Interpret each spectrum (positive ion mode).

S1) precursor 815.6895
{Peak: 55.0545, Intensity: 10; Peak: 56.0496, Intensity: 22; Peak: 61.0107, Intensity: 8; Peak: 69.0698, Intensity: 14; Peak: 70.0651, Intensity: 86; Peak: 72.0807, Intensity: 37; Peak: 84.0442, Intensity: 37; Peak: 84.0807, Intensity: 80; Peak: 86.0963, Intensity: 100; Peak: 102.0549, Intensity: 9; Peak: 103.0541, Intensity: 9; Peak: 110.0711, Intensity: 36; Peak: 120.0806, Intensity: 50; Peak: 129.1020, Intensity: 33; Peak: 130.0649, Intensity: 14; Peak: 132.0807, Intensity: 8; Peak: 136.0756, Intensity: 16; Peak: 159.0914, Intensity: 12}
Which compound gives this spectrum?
Fragments with one fitting formula: 159.0914 C10H11N2+, 132.0807 C9H10N+, 130.0649 C9H8N+, 110.0711 C5H8N3+, 103.0541 C8H7+, 102.0549 C4H8NO2+, 86.0963 C5H12N+, 84.0807 C5H10N+, 84.0442 C4H6NO+, 72.0807 C4H10N+, 70.0651 C4H8N+, 69.0698 C5H9+, 56.0496 C3H6N+, 55.0545 C4H7+. Possible markers: 110.0711 (histidine immonium), 86.0963 (leucine or isoleucine immonium), 84.0807 (lysine or pipecolate immonium). No confident formula. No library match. Elutes at 5.3 min.

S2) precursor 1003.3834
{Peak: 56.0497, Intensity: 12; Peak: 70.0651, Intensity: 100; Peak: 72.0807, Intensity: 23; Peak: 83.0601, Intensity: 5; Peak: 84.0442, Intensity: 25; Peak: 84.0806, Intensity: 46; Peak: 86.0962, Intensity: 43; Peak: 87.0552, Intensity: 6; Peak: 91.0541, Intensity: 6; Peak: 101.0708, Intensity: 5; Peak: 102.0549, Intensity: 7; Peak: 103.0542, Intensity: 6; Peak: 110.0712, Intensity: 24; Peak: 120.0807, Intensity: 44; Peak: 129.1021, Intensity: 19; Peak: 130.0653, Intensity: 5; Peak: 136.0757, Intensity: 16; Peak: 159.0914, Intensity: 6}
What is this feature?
Fragments with one fitting formula: 159.0914 C10H11N2+, 130.0653 C9H8N+, 110.0712 C5H8N3+, 103.0542 C8H7+, 102.0549 C4H8NO2+, 101.0708 C4H9N2O+, 91.0541 C7H7+, 87.0552 C3H7N2O+, 86.0962 C5H12N+, 84.0806 C5H10N+, 84.0442 C4H6NO+, 83.0601 C4H7N2+, 72.0807 C4H10N+, 70.0651 C4H8N+, 56.0497 C3H6N+. Possible markers: 110.0712 (histidine immonium), 86.0962 (leucine or isoleucine immonium), 84.0806 (lysine or pipecolate immonium). No confident formula. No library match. Elutes at 5.3 min.

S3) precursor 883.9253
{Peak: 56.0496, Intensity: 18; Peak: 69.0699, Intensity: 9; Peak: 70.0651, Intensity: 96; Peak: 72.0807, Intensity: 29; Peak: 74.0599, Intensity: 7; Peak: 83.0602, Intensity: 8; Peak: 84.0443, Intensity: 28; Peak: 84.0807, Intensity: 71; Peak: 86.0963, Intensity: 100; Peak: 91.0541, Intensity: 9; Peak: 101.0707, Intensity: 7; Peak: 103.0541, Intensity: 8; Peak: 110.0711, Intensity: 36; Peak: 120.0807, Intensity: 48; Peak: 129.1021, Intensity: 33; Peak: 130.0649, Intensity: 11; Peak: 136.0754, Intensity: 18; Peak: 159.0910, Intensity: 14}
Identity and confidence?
Fragments with one fitting formula: 159.0910 C10H11N2+, 130.0649 C9H8N+, 110.0711 C5H8N3+, 103.0541 C8H7+, 101.0707 C4H9N2O+, 91.0541 C7H7+, 86.0963 C5H12N+, 84.0807 C5H10N+, 84.0443 C4H6NO+, 83.0602 C4H7N2+, 74.0599 C3H8NO+, 72.0807 C4H10N+, 70.0651 C4H8N+, 69.0699 C5H9+, 56.0496 C3H6N+. Possible markers: 110.0711 (histidine immonium), 86.0963 (leucine or isoleucine immonium), 84.0807 (lysine or pipecolate immonium). No confident formula. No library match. Elutes at 5.3 min.

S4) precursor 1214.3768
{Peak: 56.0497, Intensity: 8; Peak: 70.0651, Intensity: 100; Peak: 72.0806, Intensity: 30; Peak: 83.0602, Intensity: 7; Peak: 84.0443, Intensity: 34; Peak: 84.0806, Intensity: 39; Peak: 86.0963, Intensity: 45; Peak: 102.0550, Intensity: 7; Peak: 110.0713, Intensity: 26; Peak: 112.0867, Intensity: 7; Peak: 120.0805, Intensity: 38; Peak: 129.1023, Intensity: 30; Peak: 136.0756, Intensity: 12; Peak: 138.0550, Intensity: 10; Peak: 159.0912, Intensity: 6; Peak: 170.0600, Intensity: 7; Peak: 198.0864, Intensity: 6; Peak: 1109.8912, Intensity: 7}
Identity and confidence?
Fragments with one fitting formula: 159.0912 C10H11N2+, 138.0550 C7H8NO2+, 112.0867 C5H10N3+, 110.0713 C5H8N3+, 102.0550 C4H8NO2+, 86.0963 C5H12N+, 84.0806 C5H10N+, 84.0443 C4H6NO+, 83.0602 C4H7N2+, 72.0806 C4H10N+, 70.0651 C4H8N+, 56.0497 C3H6N+. Possible markers: 110.0713 (histidine immonium), 86.0963 (leucine or isoleucine immonium), 84.0806 (lysine or pipecolate immonium). No confident formula. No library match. Elutes at 5.3 min.

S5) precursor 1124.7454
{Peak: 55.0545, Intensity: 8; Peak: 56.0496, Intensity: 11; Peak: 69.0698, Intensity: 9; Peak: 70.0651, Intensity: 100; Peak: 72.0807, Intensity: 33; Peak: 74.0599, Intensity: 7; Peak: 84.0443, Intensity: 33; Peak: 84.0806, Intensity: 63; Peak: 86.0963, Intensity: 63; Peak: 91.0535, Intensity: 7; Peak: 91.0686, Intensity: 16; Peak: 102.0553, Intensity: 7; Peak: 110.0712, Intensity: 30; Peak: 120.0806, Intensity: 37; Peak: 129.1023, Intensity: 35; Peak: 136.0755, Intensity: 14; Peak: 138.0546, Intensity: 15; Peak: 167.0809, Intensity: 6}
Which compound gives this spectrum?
Fragments with one fitting formula: 138.0546 C7H8NO2+, 110.0712 C5H8N3+, 102.0553 C4H8NO2+, 91.0535 C7H7+, 86.0963 C5H12N+, 84.0806 C5H10N+, 84.0443 C4H6NO+, 74.0599 C3H8NO+, 72.0807 C4H10N+, 70.0651 C4H8N+, 69.0698 C5H9+, 56.0496 C3H6N+, 55.0545 C4H7+. Possible markers: 110.0712 (histidine immonium), 86.0963 (leucine or isoleucine immonium), 84.0806 (lysine or pipecolate immonium). No confident formula. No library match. Elutes at 5.3 min.

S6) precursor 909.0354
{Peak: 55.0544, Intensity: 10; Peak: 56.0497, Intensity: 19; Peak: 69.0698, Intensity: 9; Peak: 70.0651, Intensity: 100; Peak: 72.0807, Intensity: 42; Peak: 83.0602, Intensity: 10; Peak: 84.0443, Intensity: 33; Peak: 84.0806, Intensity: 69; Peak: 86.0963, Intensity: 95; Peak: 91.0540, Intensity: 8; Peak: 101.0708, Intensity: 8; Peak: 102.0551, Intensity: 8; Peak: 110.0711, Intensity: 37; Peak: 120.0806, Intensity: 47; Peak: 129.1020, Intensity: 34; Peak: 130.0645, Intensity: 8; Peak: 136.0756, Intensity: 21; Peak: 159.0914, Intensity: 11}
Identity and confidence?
Fragments with one fitting formula: 159.0914 C10H11N2+, 130.0645 C9H8N+, 110.0711 C5H8N3+, 102.0551 C4H8NO2+, 101.0708 C4H9N2O+, 91.0540 C7H7+, 86.0963 C5H12N+, 84.0806 C5H10N+, 84.0443 C4H6NO+, 83.0602 C4H7N2+, 72.0807 C4H10N+, 70.0651 C4H8N+, 69.0698 C5H9+, 56.0497 C3H6N+, 55.0544 C4H7+. Possible markers: 110.0711 (histidine immonium), 86.0963 (leucine or isoleucine immonium), 84.0806 (lysine or pipecolate immonium). No confident formula. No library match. Elutes at 5.3 min.

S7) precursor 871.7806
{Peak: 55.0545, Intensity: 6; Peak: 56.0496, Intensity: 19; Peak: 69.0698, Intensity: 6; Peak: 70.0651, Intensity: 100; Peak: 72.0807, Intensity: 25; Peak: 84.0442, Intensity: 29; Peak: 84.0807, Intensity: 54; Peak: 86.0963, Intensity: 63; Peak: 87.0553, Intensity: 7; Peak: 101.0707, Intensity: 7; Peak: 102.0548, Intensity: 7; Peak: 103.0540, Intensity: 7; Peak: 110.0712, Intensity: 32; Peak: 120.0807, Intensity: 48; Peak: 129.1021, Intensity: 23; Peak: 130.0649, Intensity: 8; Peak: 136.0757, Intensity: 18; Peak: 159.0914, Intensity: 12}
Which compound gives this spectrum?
Fragments with one fitting formula: 159.0914 C10H11N2+, 130.0649 C9H8N+, 110.0712 C5H8N3+, 103.0540 C8H7+, 102.0548 C4H8NO2+, 101.0707 C4H9N2O+, 87.0553 C3H7N2O+, 86.0963 C5H12N+, 84.0807 C5H10N+, 84.0442 C4H6NO+, 72.0807 C4H10N+, 70.0651 C4H8N+, 69.0698 C5H9+, 56.0496 C3H6N+, 55.0545 C4H7+. Possible markers: 110.0712 (histidine immonium), 86.0963 (leucine or isoleucine immonium), 84.0807 (lysine or pipecolate immonium). No confident formula. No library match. Elutes at 5.3 min.

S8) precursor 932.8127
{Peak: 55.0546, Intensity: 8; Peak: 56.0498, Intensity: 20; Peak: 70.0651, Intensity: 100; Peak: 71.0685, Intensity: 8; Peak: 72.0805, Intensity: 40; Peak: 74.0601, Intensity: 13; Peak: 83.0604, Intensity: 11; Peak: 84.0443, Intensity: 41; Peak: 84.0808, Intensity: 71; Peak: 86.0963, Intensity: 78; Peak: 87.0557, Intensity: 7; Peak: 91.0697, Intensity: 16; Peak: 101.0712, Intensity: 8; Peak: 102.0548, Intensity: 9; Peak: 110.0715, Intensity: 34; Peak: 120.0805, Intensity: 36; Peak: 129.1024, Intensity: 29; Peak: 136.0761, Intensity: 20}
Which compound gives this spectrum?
Fragments with one fitting formula: 110.0715 C5H8N3+, 102.0548 C4H8NO2+, 101.0712 C4H9N2O+, 87.0557 C3H7N2O+, 86.0963 C5H12N+, 84.0808 C5H10N+, 84.0443 C4H6NO+, 83.0604 C4H7N2+, 74.0601 C3H8NO+, 72.0805 C4H10N+, 70.0651 C4H8N+, 56.0498 C3H6N+, 55.0546 C4H7+. Possible markers: 110.0715 (histidine immonium), 86.0963 (leucine or isoleucine immonium), 84.0808 (lysine or pipecolate immonium). No confident formula. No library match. Elutes at 5.3 min.

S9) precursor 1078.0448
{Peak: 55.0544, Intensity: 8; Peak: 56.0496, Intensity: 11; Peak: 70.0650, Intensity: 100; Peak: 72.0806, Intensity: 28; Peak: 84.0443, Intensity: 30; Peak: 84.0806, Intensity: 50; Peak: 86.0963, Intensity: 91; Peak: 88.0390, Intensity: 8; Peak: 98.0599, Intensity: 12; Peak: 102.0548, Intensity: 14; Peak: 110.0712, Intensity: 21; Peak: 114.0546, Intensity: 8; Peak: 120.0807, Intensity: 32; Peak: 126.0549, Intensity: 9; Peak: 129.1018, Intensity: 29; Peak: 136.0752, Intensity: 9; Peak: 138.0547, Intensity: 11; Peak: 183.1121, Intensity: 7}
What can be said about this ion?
Fragments with one fitting formula: 138.0547 C7H8NO2+, 126.0549 C6H8NO2+, 114.0546 C5H8NO2+, 110.0712 C5H8N3+, 102.0548 C4H8NO2+, 98.0599 C5H8NO+, 88.0390 C3H6NO2+, 86.0963 C5H12N+, 84.0806 C5H10N+, 84.0443 C4H6NO+, 72.0806 C4H10N+, 70.0650 C4H8N+, 56.0496 C3H6N+, 55.0544 C4H7+. Possible markers: 110.0712 (histidine immonium), 86.0963 (leucine or isoleucine immonium), 84.0806 (lysine or pipecolate immonium). No confident formula. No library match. Elutes at 5.3 min.

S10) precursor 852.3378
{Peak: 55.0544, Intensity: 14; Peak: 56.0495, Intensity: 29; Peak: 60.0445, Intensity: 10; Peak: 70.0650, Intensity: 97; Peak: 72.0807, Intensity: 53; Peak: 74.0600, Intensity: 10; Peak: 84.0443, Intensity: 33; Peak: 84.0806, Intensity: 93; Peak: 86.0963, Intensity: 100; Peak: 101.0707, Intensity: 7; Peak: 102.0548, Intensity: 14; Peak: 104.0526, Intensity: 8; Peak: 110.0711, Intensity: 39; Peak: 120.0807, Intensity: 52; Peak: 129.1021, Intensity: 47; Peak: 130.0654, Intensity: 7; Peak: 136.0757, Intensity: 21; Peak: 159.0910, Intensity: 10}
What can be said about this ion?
Fragments with one fitting formula: 159.0910 C10H11N2+, 130.0654 C9H8N+, 110.0711 C5H8N3+, 102.0548 C4H8NO2+, 101.0707 C4H9N2O+, 86.0963 C5H12N+, 84.0806 C5H10N+, 84.0443 C4H6NO+, 74.0600 C3H8NO+, 72.0807 C4H10N+, 70.0650 C4H8N+, 60.0445 C2H6NO+, 56.0495 C3H6N+, 55.0544 C4H7+. Possible markers: 110.0711 (histidine immonium), 86.0963 (leucine or isoleucine immonium), 84.0806 (lysine or pipecolate immonium). No confident formula. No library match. Elutes at 5.3 min.

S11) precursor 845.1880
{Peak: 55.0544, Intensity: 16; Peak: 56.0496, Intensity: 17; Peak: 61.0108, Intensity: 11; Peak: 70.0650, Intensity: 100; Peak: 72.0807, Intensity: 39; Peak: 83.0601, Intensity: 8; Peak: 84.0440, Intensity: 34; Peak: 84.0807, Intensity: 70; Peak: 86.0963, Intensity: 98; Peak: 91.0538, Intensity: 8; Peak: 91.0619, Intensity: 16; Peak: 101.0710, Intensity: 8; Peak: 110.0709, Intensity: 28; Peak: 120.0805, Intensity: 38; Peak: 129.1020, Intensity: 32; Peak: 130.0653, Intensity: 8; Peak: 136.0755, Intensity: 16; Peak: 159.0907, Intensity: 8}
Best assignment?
Fragments with one fitting formula: 130.0653 C9H8N+, 110.0709 C5H8N3+, 101.0710 C4H9N2O+, 91.0538 C7H7+, 86.0963 C5H12N+, 84.0807 C5H10N+, 84.0440 C4H6NO+, 83.0601 C4H7N2+, 72.0807 C4H10N+, 70.0650 C4H8N+, 56.0496 C3H6N+, 55.0544 C4H7+. Possible markers: 110.0709 (histidine immonium), 86.0963 (leucine or isoleucine immonium), 84.0807 (lysine or pipecolate immonium). No confident formula. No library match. Elutes at 5.3 min.

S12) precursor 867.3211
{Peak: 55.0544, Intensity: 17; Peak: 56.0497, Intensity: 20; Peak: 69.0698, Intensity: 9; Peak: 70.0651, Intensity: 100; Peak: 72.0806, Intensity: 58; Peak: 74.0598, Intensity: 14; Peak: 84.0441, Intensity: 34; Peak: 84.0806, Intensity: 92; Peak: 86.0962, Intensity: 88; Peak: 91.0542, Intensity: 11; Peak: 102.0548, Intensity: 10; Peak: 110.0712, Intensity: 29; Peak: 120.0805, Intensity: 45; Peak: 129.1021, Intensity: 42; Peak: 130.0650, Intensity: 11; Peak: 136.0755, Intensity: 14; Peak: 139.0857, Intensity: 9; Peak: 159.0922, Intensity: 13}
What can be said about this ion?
Fragments with one fitting formula: 130.0650 C9H8N+, 110.0712 C5H8N3+, 102.0548 C4H8NO2+, 91.0542 C7H7+, 86.0962 C5H12N+, 84.0806 C5H10N+, 84.0441 C4H6NO+, 74.0598 C3H8NO+, 72.0806 C4H10N+, 70.0651 C4H8N+, 69.0698 C5H9+, 56.0497 C3H6N+, 55.0544 C4H7+. Possible markers: 110.0712 (histidine immonium), 86.0962 (leucine or isoleucine immonium), 84.0806 (lysine or pipecolate immonium). No confident formula. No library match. Elutes at 5.3 min.

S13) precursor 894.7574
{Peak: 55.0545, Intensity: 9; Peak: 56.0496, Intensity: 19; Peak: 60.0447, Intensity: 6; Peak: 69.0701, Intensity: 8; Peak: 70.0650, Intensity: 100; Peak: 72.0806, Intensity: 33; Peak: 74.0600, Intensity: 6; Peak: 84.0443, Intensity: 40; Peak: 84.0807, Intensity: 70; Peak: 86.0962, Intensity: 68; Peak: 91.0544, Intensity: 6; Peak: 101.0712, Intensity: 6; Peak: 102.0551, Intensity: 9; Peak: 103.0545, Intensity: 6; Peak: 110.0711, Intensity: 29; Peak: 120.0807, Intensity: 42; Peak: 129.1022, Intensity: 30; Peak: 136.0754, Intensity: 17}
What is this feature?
Fragments with one fitting formula: 110.0711 C5H8N3+, 103.0545 C8H7+, 102.0551 C4H8NO2+, 101.0712 C4H9N2O+, 91.0544 C7H7+, 86.0962 C5H12N+, 84.0807 C5H10N+, 84.0443 C4H6NO+, 74.0600 C3H8NO+, 72.0806 C4H10N+, 70.0650 C4H8N+, 69.0701 C5H9+, 60.0447 C2H6NO+, 56.0496 C3H6N+, 55.0545 C4H7+. Possible markers: 110.0711 (histidine immonium), 86.0962 (leucine or isoleucine immonium), 84.0807 (lysine or pipecolate immonium). No confident formula. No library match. Elutes at 5.3 min.

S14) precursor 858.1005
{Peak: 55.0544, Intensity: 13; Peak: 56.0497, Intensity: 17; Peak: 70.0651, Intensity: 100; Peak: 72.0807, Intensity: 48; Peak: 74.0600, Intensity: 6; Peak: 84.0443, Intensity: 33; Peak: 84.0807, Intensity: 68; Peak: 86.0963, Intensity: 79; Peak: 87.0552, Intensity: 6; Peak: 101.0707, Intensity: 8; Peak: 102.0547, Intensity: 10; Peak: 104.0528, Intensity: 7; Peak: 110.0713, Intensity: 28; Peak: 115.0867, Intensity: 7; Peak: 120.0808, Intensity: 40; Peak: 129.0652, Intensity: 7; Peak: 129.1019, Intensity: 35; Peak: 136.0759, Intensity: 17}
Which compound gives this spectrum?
Fragments with one fitting formula: 129.0652 C5H9N2O2+, 115.0867 C5H11N2O+, 110.0713 C5H8N3+, 102.0547 C4H8NO2+, 101.0707 C4H9N2O+, 87.0552 C3H7N2O+, 86.0963 C5H12N+, 84.0807 C5H10N+, 84.0443 C4H6NO+, 74.0600 C3H8NO+, 72.0807 C4H10N+, 70.0651 C4H8N+, 56.0497 C3H6N+, 55.0544 C4H7+. Possible markers: 110.0713 (histidine immonium), 86.0963 (leucine or isoleucine immonium), 84.0807 (lysine or pipecolate immonium). No confident formula. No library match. Elutes at 5.3 min.

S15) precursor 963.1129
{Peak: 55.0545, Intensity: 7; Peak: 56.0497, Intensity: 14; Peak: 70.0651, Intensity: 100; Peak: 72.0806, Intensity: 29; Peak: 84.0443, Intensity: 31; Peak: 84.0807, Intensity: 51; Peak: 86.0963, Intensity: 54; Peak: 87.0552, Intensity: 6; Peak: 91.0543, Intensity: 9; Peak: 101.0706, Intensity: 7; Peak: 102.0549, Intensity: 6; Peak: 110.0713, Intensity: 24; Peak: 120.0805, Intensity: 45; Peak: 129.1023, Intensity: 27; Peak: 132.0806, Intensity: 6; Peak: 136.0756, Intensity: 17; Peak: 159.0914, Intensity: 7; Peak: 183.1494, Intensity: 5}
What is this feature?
Fragments with one fitting formula: 159.0914 C10H11N2+, 132.0806 C9H10N+, 110.0713 C5H8N3+, 102.0549 C4H8NO2+, 101.0706 C4H9N2O+, 91.0543 C7H7+, 87.0552 C3H7N2O+, 86.0963 C5H12N+, 84.0807 C5H10N+, 84.0443 C4H6NO+, 72.0806 C4H10N+, 70.0651 C4H8N+, 56.0497 C3H6N+, 55.0545 C4H7+. Possible markers: 110.0713 (histidine immonium), 86.0963 (leucine or isoleucine immonium), 84.0807 (lysine or pipecolate immonium). No confident formula. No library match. Elutes at 5.3 min.

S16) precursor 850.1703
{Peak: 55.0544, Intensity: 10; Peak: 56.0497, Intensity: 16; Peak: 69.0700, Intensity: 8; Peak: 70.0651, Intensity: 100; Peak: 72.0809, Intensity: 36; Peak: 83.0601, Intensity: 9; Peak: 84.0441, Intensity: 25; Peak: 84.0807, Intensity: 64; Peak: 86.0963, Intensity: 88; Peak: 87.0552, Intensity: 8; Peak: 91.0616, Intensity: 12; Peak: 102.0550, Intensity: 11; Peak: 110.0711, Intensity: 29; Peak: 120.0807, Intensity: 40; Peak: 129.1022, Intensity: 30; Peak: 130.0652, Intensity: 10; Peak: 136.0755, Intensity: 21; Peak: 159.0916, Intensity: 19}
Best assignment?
Fragments with one fitting formula: 159.0916 C10H11N2+, 130.0652 C9H8N+, 110.0711 C5H8N3+, 102.0550 C4H8NO2+, 87.0552 C3H7N2O+, 86.0963 C5H12N+, 84.0807 C5H10N+, 84.0441 C4H6NO+, 83.0601 C4H7N2+, 72.0809 C4H10N+, 70.0651 C4H8N+, 69.0700 C5H9+, 56.0497 C3H6N+, 55.0544 C4H7+. Possible markers: 159.0916 (tryptophan immonium), 110.0711 (histidine immonium), 86.0963 (leucine or isoleucine immonium). No confident formula. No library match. Elutes at 5.4 min.

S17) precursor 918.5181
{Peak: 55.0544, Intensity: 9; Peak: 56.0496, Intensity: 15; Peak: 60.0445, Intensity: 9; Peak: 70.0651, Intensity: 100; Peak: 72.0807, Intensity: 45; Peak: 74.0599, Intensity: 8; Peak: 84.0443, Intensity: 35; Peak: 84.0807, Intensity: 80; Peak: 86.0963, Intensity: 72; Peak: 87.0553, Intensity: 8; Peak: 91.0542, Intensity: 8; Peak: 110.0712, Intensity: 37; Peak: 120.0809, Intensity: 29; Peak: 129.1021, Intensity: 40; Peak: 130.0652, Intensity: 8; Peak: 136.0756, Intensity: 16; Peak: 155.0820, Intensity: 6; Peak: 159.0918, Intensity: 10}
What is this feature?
Fragments with one fitting formula: 159.0918 C10H11N2+, 130.0652 C9H8N+, 110.0712 C5H8N3+, 91.0542 C7H7+, 87.0553 C3H7N2O+, 86.0963 C5H12N+, 84.0807 C5H10N+, 84.0443 C4H6NO+, 74.0599 C3H8NO+, 72.0807 C4H10N+, 70.0651 C4H8N+, 60.0445 C2H6NO+, 56.0496 C3H6N+, 55.0544 C4H7+. Possible markers: 110.0712 (histidine immonium), 86.0963 (leucine or isoleucine immonium), 84.0807 (lysine or pipecolate immonium). No confident formula. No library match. Elutes at 5.4 min.

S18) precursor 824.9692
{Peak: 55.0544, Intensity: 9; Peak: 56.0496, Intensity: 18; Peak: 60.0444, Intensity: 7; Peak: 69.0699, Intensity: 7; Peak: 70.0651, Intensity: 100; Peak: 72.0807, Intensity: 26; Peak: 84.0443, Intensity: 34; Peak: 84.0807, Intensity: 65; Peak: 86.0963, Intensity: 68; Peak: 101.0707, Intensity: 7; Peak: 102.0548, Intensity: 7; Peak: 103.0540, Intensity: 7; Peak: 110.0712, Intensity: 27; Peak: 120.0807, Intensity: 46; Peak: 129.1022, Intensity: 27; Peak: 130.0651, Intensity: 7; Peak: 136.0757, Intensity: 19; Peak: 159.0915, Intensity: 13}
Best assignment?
Fragments with one fitting formula: 159.0915 C10H11N2+, 130.0651 C9H8N+, 110.0712 C5H8N3+, 103.0540 C8H7+, 102.0548 C4H8NO2+, 101.0707 C4H9N2O+, 86.0963 C5H12N+, 84.0807 C5H10N+, 84.0443 C4H6NO+, 72.0807 C4H10N+, 70.0651 C4H8N+, 69.0699 C5H9+, 60.0444 C2H6NO+, 56.0496 C3H6N+, 55.0544 C4H7+. Possible markers: 110.0712 (histidine immonium), 86.0963 (leucine or isoleucine immonium), 84.0807 (lysine or pipecolate immonium). No confident formula. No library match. Elutes at 5.4 min.

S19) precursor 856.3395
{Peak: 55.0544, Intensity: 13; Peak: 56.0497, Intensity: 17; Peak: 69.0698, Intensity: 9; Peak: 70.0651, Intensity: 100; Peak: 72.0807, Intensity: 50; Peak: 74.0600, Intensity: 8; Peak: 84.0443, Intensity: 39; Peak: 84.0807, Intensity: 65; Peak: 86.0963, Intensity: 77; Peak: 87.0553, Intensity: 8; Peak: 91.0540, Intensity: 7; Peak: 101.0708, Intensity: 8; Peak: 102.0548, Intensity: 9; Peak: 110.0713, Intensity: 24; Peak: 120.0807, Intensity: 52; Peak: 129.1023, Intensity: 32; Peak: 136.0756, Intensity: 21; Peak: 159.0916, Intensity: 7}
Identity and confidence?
Fragments with one fitting formula: 159.0916 C10H11N2+, 110.0713 C5H8N3+, 102.0548 C4H8NO2+, 101.0708 C4H9N2O+, 91.0540 C7H7+, 87.0553 C3H7N2O+, 86.0963 C5H12N+, 84.0807 C5H10N+, 84.0443 C4H6NO+, 74.0600 C3H8NO+, 72.0807 C4H10N+, 70.0651 C4H8N+, 69.0698 C5H9+, 56.0497 C3H6N+, 55.0544 C4H7+. Possible markers: 110.0713 (histidine immonium), 86.0963 (leucine or isoleucine immonium), 84.0807 (lysine or pipecolate immonium). No confident formula. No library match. Elutes at 5.4 min.

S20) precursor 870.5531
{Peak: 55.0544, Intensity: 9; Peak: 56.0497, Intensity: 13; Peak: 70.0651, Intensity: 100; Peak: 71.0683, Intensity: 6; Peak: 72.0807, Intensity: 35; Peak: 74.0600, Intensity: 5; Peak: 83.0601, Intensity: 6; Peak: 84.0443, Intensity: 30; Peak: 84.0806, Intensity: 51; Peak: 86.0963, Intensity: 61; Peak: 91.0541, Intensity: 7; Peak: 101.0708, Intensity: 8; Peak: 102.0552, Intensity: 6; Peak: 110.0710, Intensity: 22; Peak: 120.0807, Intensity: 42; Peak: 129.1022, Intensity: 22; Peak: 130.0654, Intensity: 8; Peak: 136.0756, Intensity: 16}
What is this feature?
Fragments with one fitting formula: 130.0654 C9H8N+, 110.0710 C5H8N3+, 102.0552 C4H8NO2+, 101.0708 C4H9N2O+, 91.0541 C7H7+, 86.0963 C5H12N+, 84.0806 C5H10N+, 84.0443 C4H6NO+, 83.0601 C4H7N2+, 74.0600 C3H8NO+, 72.0807 C4H10N+, 70.0651 C4H8N+, 56.0497 C3H6N+, 55.0544 C4H7+. Possible markers: 110.0710 (histidine immonium), 86.0963 (leucine or isoleucine immonium), 84.0806 (lysine or pipecolate immonium). No confident formula. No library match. Elutes at 5.4 min.

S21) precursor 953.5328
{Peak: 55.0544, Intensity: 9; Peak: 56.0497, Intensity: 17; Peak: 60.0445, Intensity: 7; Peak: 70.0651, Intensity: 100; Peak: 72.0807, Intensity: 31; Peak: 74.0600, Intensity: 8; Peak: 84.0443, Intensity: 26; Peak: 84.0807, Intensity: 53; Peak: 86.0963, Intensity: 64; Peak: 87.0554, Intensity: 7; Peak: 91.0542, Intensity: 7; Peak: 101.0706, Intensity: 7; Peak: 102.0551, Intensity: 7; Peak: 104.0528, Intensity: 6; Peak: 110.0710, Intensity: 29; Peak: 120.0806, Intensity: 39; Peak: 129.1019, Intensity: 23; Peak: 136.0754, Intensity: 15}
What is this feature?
Fragments with one fitting formula: 110.0710 C5H8N3+, 102.0551 C4H8NO2+, 101.0706 C4H9N2O+, 91.0542 C7H7+, 87.0554 C3H7N2O+, 86.0963 C5H12N+, 84.0807 C5H10N+, 84.0443 C4H6NO+, 74.0600 C3H8NO+, 72.0807 C4H10N+, 70.0651 C4H8N+, 60.0445 C2H6NO+, 56.0497 C3H6N+, 55.0544 C4H7+. Possible markers: 110.0710 (histidine immonium), 86.0963 (leucine or isoleucine immonium), 84.0807 (lysine or pipecolate immonium). No confident formula. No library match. Elutes at 5.4 min.

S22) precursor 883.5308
{Peak: 56.0497, Intensity: 23 C3H6N+; Peak: 61.0108, Intensity: 11; Peak: 70.0651, Intensity: 100 C4H8N+; Peak: 72.0807, Intensity: 46 C4H10N+; Peak: 74.0600, Intensity: 12 C3H8NO+; Peak: 83.0602, Intensity: 8 C4H7N2+; Peak: 84.0443, Intensity: 33 C4H6NO+; Peak: 84.0806, Intensity: 72 C5H10N+; Peak: 86.0963, Intensity: 97 C5H12N+; Peak: 87.0554, Intensity: 9 C3H7N2O+; Peak: 91.0540, Intensity: 13 C7H7+; Peak: 102.0549, Intensity: 9 C4H8NO2+; Peak: 103.0541, Intensity: 9 C8H7+; Peak: 110.0710, Intensity: 38 C5H8N3+; Peak: 120.0807, Intensity: 43; Peak: 129.1021, Intensity: 33; Peak: 136.0757, Intensity: 19; Peak: 159.0914, Intensity: 17 C10H11N2+}
What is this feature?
Ion formula probably C50H71N6O8+. The call may need more than this one scan. Elutes at 5.4 min.
Structure candidates for C25H35N3O4 [2M+H]+, most likely first: NCCCCN(CCCNC(=O)CCc1ccc(O)cc1)C(=O)CCc1ccc(O)cc1 (in silico) (12%); something else (88%)

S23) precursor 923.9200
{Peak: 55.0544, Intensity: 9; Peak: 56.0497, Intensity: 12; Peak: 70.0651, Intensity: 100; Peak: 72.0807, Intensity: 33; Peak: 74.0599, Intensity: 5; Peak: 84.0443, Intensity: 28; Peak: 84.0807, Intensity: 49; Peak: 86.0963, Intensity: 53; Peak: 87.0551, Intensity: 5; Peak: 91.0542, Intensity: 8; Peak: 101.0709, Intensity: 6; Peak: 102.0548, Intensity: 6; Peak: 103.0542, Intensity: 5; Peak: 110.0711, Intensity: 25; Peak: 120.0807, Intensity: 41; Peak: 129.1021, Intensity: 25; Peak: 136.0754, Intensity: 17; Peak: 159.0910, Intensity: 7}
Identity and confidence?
Fragments with one fitting formula: 159.0910 C10H11N2+, 110.0711 C5H8N3+, 103.0542 C8H7+, 102.0548 C4H8NO2+, 101.0709 C4H9N2O+, 91.0542 C7H7+, 87.0551 C3H7N2O+, 86.0963 C5H12N+, 84.0807 C5H10N+, 84.0443 C4H6NO+, 74.0599 C3H8NO+, 72.0807 C4H10N+, 70.0651 C4H8N+, 56.0497 C3H6N+, 55.0544 C4H7+. Possible markers: 110.0711 (histidine immonium), 86.0963 (leucine or isoleucine immonium), 84.0807 (lysine or pipecolate immonium). No confident formula. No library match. Elutes at 5.4 min.

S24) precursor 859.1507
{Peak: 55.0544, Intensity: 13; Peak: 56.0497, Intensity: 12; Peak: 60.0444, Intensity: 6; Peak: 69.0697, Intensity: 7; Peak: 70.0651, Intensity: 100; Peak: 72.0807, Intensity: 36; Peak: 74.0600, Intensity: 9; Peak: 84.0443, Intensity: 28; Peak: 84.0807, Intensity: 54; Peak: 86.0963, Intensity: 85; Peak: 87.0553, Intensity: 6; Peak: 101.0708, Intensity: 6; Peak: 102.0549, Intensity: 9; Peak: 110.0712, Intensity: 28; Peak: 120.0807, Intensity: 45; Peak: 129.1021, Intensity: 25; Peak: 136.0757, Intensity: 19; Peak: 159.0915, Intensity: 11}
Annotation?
Fragments with one fitting formula: 159.0915 C10H11N2+, 110.0712 C5H8N3+, 102.0549 C4H8NO2+, 101.0708 C4H9N2O+, 87.0553 C3H7N2O+, 86.0963 C5H12N+, 84.0807 C5H10N+, 84.0443 C4H6NO+, 74.0600 C3H8NO+, 72.0807 C4H10N+, 70.0651 C4H8N+, 69.0697 C5H9+, 60.0444 C2H6NO+, 56.0497 C3H6N+, 55.0544 C4H7+. Possible markers: 110.0712 (histidine immonium), 86.0963 (leucine or isoleucine immonium), 84.0807 (lysine or pipecolate immonium). No confident formula. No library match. Elutes at 5.4 min.

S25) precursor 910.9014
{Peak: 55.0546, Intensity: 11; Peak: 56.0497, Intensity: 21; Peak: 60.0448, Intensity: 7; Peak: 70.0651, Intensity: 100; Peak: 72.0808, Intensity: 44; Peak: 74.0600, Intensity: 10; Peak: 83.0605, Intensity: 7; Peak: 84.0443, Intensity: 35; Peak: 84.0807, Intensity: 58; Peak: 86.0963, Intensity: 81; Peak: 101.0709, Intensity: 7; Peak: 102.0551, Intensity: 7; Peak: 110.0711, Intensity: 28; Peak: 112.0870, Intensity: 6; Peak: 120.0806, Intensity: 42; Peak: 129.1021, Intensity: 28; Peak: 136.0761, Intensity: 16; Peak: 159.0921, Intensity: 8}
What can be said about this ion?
Fragments with one fitting formula: 159.0921 C10H11N2+, 112.0870 C5H10N3+, 110.0711 C5H8N3+, 102.0551 C4H8NO2+, 101.0709 C4H9N2O+, 86.0963 C5H12N+, 84.0807 C5H10N+, 84.0443 C4H6NO+, 83.0605 C4H7N2+, 74.0600 C3H8NO+, 72.0808 C4H10N+, 70.0651 C4H8N+, 60.0448 C2H6NO+, 56.0497 C3H6N+, 55.0546 C4H7+. Possible markers: 110.0711 (histidine immonium), 86.0963 (leucine or isoleucine immonium), 84.0807 (lysine or pipecolate immonium). No confident formula. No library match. Elutes at 5.4 min.

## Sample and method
Organism: Mus musculus
Instrument: Q Exactive
Preparation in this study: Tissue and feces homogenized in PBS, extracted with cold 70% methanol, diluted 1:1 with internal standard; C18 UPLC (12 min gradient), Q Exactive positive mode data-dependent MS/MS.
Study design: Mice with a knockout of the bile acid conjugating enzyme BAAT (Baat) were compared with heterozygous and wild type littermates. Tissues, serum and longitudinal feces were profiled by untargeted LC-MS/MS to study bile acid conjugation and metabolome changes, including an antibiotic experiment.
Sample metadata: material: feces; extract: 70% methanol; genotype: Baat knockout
Data set: BAAT knockout mouse metabolome
Keywords: Mouse, bile acid, BAAT
